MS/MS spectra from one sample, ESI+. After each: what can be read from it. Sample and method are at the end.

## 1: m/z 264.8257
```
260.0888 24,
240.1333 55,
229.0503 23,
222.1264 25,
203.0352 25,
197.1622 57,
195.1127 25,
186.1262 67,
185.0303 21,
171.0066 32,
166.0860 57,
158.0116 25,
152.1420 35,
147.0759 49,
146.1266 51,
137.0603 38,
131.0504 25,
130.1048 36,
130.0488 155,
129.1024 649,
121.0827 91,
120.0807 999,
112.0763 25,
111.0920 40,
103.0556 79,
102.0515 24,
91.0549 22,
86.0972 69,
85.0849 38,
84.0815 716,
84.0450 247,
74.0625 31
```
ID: Formula: undetermined. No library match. RT 60 s.

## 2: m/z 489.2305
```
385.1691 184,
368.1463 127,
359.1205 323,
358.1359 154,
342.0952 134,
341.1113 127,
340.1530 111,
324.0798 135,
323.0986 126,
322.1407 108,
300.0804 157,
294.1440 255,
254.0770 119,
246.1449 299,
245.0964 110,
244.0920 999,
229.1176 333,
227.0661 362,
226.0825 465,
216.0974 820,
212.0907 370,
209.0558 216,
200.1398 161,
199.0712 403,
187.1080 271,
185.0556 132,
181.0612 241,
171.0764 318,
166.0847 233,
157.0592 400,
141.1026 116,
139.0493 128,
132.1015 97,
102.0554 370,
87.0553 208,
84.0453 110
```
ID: [M+H]+ of C19H32N6O9; a weak lead is CCC(C)C(NC(=O)C(CC(N)=O)NC(=O)C(CCC(=O)O)NC(=O)C(N)CC(N)=O)C(=O)O or something close to it. RT 61 s.
Assigned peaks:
- 359.1205 = C15H21NO9+•
- 358.1359 = C13H20N5O7+
- 342.0952 = C16H14N4O5+•
- 341.1113 = C16H15N5O4+•
- 340.1530 = C18H20N4O3+•
- 323.0986 = C15H17NO7+•
- 300.0804 = C9H12N6O6+•
- 294.1440 = C14H20N3O4+
- 254.0770 = C10H12N3O5+
- 246.1449 = C10H20N3O4+
- 244.0920 = C9H14N3O5+
- 229.1176 = C10H17N2O4+
- 227.0661 = C9H11N2O5+
- 226.0825 = C9H12N3O4+
- 216.0974 = C8H14N3O4+
- 212.0907 = C10H14NO4+
- 200.1398 = C9H18N3O2+
- 199.0712 = C8H11N2O4+
- 187.1080 = C8H15N2O3+
- 185.0556 = C7H9N2O4+
- 181.0612 = C8H9N2O3+
- 171.0764 = C7H11N2O3+
- 166.0847 = C7H10N4O+•
- 141.1026 = C7H13N2O+
- 139.0493 = C6H7N2O2+
- 132.1015 = C6H14NO2+
- 102.0554 = C4H8NO2+
- 87.0553 = C3H7N2O+
Candidates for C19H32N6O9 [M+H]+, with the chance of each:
- CCC(C)C(NC(=O)C(CC(N)=O)NC(=O)C(CCC(=O)O)NC(=O)C(N)CC(N)=O)C(=O)O: 0.25
- CC(C)CC(NC(=O)C(CC(N)=O)NC(=O)C(CCC(=O)O)NC(=O)C(N)CC(N)=O)C(=O)O (in silico): 0.08
- none of these: 0.67

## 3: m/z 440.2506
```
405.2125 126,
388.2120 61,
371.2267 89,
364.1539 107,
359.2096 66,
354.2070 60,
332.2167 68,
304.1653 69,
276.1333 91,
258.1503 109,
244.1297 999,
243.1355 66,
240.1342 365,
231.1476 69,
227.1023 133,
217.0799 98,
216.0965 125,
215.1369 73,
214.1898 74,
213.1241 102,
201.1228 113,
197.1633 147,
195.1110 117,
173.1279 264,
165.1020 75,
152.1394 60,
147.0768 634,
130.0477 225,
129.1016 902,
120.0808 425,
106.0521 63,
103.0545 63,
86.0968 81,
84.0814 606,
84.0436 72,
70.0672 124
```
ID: Best ion formula, uncertain: C20H34N5O6+. This spectrum alone may not be enough to confirm it. RT 63 s.
Assigned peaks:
- 405.2125 = C20H29N4O5+
- 332.2167 = C15H30N3O5+
- 304.1653 = C16H22N3O3+
- 276.1333 = C14H18N3O3+
- 244.1297 = C10H18N3O4+
- 240.1342 = C11H18N3O3+
- 227.1023 = C10H15N2O4+
- 213.1241 = C10H17N2O3+
- 201.1228 = C9H17N2O3+
- 195.1110 = C8H13N5O+•
- 173.1279 = C8H17N2O2+
- 165.1020 = C9H13N2O+
- 147.0768 = C5H11N2O3+
- 103.0545 = C8H7+
- 86.0968 = C5H12N+
- 84.0814 = C5H10N+
- 84.0436 = C4H6NO+

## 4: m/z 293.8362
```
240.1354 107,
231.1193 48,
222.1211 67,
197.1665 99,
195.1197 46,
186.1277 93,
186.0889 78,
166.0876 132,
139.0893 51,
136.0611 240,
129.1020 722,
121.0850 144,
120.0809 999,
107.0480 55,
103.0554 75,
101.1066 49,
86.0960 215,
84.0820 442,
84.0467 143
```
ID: Fragments with one fitting formula: 86.0960 C5H12N+. Often a marker: 86.0960 (leucine or isoleucine immonium); isomers are possible. Formula: undetermined. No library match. RT 65 s.

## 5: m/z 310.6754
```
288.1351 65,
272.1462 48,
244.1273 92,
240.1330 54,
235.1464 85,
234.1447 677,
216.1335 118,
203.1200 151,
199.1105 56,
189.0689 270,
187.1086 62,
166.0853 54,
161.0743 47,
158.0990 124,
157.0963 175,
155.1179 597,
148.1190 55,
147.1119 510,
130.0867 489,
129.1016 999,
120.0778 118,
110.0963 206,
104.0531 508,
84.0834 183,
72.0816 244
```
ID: Fragments with one fitting formula: 110.0963 C7H12N+. Formula: undetermined. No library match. RT 68 s.

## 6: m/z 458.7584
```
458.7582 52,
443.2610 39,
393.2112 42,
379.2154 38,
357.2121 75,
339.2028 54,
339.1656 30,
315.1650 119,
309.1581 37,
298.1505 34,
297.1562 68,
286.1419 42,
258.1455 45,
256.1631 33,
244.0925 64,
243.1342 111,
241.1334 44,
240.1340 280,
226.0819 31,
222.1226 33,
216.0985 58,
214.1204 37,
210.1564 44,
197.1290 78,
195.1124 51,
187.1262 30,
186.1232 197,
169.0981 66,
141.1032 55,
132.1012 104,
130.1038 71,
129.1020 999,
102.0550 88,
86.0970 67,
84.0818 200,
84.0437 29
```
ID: Fragments with one fitting formula: 102.0550 C4H8NO2+. Formula: undetermined. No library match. RT 69 s.

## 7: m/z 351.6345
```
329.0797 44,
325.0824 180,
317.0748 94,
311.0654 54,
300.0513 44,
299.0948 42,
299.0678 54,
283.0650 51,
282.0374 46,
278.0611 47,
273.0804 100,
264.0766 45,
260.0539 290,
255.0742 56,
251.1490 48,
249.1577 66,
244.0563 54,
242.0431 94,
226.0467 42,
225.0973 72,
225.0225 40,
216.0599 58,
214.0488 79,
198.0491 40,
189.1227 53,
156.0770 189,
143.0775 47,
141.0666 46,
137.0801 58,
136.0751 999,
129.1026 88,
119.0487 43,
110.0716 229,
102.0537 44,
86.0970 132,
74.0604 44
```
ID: Fragments with one fitting formula: 136.0751 C8H10NO+. Often a marker: 136.0751 (tyrosine immonium); isomers are possible. Formula: undetermined. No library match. RT 72 s.

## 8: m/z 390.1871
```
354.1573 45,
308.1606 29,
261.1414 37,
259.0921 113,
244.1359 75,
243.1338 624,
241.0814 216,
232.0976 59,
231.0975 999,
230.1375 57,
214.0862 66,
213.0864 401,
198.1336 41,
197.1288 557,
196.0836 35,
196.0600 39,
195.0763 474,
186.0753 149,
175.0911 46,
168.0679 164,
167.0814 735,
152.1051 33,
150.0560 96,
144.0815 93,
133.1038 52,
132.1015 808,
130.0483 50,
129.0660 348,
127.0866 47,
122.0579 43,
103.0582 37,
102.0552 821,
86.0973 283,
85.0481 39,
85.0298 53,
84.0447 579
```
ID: [M+H]+ of C16H27N3O8; a weak lead is Glu-Glu-Ile, CCC(C)C(NC(=O)C(CCC(=O)O)NC(=O)C(N)CCC(=O)O)C(=O)O or something close to it. RT 76 s.
Assigned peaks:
- 259.0921 = C10H15N2O6+
- 243.1338 = C11H19N2O4+
- 241.0814 = C10H13N2O5+
- 231.0975 = C9H15N2O5+
- 230.1375 = C11H20NO4+
- 214.0862 = C13H12NO2+
- 213.0864 = C9H13N2O4+
- 197.1288 = C10H17N2O2+
- 195.0763 = C9H11N2O3+
- 186.0753 = C8H12NO4+
- 168.0679 = C11H8N2+•
- 167.0814 = C8H11N2O2+
- 144.0815 = C10H10N+
- 132.1015 = C6H14NO2+
- 129.0660 = C5H9N2O2+
- 127.0866 = C6H11N2O+
- 102.0552 = C4H8NO2+
- 86.0973 = C5H12N+
- 84.0447 = C4H6NO+
Candidates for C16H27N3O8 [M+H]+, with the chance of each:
- Glu-Glu-Leu, CC(C)CC(NC(=O)C(CCC(=O)O)NC(=O)C(N)CCC(=O)O)C(=O)O: 0.30
- Glu-Glu-Ile, CCC(C)C(NC(=O)C(CCC(=O)O)NC(=O)C(N)CCC(=O)O)C(=O)O: 0.08
- none of these: 0.62

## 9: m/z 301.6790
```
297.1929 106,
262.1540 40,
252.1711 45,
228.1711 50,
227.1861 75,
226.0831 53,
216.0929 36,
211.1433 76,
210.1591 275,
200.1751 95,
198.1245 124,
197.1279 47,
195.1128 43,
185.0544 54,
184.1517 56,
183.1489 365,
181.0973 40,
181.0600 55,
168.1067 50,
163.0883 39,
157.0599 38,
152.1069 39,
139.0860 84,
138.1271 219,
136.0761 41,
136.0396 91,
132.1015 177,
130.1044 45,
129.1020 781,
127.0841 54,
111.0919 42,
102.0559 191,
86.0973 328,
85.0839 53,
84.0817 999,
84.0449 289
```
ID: Formula: undetermined. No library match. RT 77 s.

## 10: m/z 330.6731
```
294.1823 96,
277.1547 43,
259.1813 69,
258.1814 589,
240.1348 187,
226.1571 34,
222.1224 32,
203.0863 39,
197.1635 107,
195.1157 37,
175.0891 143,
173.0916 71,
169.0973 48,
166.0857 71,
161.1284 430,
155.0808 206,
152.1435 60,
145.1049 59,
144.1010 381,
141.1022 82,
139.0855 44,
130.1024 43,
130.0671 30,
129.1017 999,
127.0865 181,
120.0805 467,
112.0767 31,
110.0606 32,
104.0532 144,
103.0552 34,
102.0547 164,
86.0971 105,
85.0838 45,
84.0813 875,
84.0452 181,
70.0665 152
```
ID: Fragments with one fitting formula: 127.0865 C6H11N2O+, 102.0547 C4H8NO2+. Formula: undetermined. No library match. RT 79 s.

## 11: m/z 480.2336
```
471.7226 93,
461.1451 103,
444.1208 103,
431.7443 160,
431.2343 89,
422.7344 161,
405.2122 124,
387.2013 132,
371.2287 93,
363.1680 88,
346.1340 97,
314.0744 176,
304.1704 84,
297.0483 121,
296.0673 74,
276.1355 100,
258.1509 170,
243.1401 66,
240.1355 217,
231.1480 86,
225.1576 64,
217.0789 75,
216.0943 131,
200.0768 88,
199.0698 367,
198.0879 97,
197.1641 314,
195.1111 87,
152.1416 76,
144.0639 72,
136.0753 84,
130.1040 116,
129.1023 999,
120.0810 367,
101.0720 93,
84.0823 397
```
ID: Best ion formula, uncertain: C23H34N3O8+. This spectrum alone may not be enough to confirm it. RT 79 s.
Assigned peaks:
- 387.2013 = C19H31O8+
- 314.0744 = C12H14N2O8+•
- 297.0483 = C12H11NO8+•
- 276.1355 = C16H20O4+•
- 240.1355 = C13H20O4+•
- 231.1480 = C14H19N2O+
- 200.0768 = C5H14NO7+
- 198.0879 = C8H12N3O3+
- 197.1641 = C11H21N2O+
- 136.0753 = C8H10NO+

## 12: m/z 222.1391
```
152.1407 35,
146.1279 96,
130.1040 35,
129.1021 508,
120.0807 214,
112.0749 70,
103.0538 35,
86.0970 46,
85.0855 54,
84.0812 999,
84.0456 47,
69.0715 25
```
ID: Formula: undetermined. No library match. RT 79 s.

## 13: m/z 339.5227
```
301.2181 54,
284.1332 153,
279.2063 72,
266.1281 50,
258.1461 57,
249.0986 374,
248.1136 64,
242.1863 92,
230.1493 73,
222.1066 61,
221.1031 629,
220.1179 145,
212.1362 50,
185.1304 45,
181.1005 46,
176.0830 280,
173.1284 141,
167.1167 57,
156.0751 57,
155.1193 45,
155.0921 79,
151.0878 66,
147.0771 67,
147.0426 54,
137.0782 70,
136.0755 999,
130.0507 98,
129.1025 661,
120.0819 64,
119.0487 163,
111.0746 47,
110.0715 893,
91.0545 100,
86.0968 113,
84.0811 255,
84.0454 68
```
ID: Fragments with one fitting formula: 136.0755 C8H10NO+, 119.0487 C8H7O+, 110.0715 C5H8N3+, 91.0545 C7H7+, 84.0811 C5H10N+. Often a marker: 136.0755 (tyrosine immonium), 110.0715 (histidine immonium), 84.0811 (lysine or pipecolate immonium); isomers are possible. Formula: undetermined. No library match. RT 84 s.

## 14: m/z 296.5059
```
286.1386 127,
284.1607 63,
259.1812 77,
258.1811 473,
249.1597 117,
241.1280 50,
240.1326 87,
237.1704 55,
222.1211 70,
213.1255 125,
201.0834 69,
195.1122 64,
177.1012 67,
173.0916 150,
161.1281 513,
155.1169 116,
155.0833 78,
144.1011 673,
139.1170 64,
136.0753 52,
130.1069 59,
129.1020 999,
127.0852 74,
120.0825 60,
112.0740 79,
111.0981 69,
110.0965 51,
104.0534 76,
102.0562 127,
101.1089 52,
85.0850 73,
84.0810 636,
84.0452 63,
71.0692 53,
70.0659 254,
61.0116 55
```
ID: Fragments with one fitting formula: 84.0810 C5H10N+. Often a marker: 84.0810 (lysine or pipecolate immonium); isomers are possible. Formula: undetermined. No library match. RT 85 s.

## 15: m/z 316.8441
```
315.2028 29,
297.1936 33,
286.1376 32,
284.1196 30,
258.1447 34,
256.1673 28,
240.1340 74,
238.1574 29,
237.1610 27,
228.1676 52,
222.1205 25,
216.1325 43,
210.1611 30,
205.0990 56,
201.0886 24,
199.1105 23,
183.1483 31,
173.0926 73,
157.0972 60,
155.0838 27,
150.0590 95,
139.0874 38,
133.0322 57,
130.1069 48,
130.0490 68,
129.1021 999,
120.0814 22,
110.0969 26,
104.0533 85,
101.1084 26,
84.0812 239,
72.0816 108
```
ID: Formula: undetermined. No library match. RT 92 s.

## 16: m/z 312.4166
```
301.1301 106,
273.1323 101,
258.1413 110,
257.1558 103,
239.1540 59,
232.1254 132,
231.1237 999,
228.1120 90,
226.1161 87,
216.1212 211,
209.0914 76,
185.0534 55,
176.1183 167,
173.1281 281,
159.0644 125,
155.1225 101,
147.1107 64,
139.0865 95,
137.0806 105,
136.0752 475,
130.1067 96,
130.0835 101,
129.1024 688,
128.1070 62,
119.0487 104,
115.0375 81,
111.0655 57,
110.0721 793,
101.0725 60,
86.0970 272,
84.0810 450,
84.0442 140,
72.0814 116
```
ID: Fragments with one fitting formula: 84.0810 C5H10N+, 84.0442 C4H6NO+. Often a marker: 84.0810 (lysine or pipecolate immonium); isomers are possible. Formula: undetermined. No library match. RT 95 s.

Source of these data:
Source: Mus musculus
Mass spectrometer: impact
Sample: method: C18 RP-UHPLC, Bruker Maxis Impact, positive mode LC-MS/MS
